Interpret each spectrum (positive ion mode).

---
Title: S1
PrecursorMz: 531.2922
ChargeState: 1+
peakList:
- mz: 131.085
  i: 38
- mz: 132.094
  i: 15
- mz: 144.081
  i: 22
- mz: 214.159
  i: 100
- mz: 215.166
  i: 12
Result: No confident formula. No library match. It comes off at 4.7 min.

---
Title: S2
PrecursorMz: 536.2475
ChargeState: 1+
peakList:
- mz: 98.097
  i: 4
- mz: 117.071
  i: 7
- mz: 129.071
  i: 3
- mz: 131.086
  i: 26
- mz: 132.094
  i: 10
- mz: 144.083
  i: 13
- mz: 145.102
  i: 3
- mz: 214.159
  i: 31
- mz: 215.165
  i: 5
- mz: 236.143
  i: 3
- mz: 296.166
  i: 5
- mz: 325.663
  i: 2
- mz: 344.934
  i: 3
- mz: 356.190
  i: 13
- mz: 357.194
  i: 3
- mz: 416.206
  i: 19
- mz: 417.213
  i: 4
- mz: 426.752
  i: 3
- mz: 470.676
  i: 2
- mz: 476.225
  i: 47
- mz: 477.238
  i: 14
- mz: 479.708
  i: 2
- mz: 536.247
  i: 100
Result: Neutral losses: C2H4O2 to 476.225. No confident formula. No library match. It comes off at 4.7 min.

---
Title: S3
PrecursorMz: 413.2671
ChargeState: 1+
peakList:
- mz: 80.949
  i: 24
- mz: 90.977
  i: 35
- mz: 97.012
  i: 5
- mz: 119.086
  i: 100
  ann: "C9H11+"
- mz: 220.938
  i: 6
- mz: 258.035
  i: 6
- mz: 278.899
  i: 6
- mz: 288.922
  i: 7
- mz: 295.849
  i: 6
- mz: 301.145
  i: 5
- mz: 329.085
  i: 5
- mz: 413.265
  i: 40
  ann: "C24H38NaO4+ (precursor)"
Result: Tentatively 7alpha-hydroxy-3-oxo-5beta-cholan-24-oate, CC(CCC(=O)O)C1CCC2C3C(O)CC4CC(=O)CCC4(C)C3CCC12C or a related isomer (C24H38O4, [M+Na]+). A better scan would help confirm this. (p = 0.53). It comes off at 4.7 min.
Structure candidates for C24H38O4 [M+Na]+, most likely first: 7alpha-hydroxy-3-oxo-5beta-cholan-24-oate, CC(CCC(=O)O)C1CCC2C3C(O)CC4CC(=O)CCC4(C)C3CCC12C 19% | CC(CCC(=O)O)C1CCC2C3CC(=O)C4CC(O)CCC4(C)C3CCC12C 12% | Apocholic acid, CC(CCC(=O)O)C1CCC2=C3CCC4CC(O)CCC4(C)C3CC(O)C21C 10% | 3beta-Hydroxy-11-oxo-5beta-cholan-24-oic Acid, CC(CCC(=O)O)C1CCC2C3CCC4CC(O)CCC4(C)C3C(=O)CC12C 5% | other 54%

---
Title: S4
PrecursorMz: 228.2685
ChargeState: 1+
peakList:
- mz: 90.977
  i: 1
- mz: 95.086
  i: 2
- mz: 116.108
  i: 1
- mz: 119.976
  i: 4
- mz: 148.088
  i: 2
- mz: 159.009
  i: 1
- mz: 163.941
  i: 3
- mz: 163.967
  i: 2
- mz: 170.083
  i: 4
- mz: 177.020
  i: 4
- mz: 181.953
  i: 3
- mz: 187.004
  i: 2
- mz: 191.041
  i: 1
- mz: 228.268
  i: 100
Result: Ion formula probably C15H34N+. A better scan would help confirm this. It comes off at 4.7 min.

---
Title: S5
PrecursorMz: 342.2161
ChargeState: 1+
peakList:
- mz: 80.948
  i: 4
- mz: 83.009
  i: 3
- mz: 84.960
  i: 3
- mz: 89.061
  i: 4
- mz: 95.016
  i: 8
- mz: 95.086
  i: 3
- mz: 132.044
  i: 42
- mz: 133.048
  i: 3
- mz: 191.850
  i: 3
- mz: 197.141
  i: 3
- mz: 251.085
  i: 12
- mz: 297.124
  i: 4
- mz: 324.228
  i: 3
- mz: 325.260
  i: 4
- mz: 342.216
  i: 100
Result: No confident formula. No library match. It comes off at 4.7 min.

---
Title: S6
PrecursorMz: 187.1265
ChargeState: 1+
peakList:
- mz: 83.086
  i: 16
  ann: "C6H11+"
- mz: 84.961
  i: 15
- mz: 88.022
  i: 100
  ann: "C3H6NS+"
- mz: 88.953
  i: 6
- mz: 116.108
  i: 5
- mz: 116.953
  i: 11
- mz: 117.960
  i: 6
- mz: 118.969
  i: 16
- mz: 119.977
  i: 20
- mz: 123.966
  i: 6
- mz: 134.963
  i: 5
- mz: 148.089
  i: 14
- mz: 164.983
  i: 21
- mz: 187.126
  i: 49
  ann: "C9H19N2S+ (precursor)"
Result: Ion formula probably C9H19N2S+. (p = 0.51). It comes off at 4.8 min.
Structure candidates for C9H18N2S [M+H]+, most likely first: 3-cyclohexyl-1,1-dimethylthiourea, CN(C)C(=S)NC1CCCCC1 34% | other 66%

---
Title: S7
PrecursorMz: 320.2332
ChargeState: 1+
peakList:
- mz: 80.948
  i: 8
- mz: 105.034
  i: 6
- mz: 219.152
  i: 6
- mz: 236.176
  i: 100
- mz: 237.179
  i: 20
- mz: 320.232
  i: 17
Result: Formula candidates: C18H30N3O2+, score 0.22. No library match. It comes off at 4.7 min.

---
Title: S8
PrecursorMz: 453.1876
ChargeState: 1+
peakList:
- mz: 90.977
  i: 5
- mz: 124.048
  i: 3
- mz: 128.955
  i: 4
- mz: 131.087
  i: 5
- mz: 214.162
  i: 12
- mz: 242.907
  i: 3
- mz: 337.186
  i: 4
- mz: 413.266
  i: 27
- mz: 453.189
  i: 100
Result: The ion is C24H30NaO7+. Another ion of the same compound would help confirm this. It comes off at 4.8 min.

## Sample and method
Organism: Zea mays with Bacillus subtilis
MS platform: Q-Exactive
Preparation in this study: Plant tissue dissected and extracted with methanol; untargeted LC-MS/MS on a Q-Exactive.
Treatment: Bacillus subtilis inoculation
Material: corn plant tissue
Extract: methanol
Study: Corn-Bacillus Interaction V
Tags: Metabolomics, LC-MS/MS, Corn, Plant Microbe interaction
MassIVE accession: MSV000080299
